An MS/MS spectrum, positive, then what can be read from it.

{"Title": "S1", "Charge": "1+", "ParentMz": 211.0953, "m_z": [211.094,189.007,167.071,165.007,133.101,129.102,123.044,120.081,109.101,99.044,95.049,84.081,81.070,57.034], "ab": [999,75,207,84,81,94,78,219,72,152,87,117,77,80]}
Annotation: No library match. No confident formula. By mass alone: 120.081 C8H10N+, 109.101 C8H13+, 81.070 C6H9+, 57.034 C3H5O+. Observed at 0.6 min.

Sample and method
Organism: Homo sapiens
MS platform: Q Exactive
Clinical group: healthy
Material: vagina
Extract: ethanol-water (9:1)
Method: C18 positive ESI, Q Exactive
Title: Amerindians UrbanizationGradient
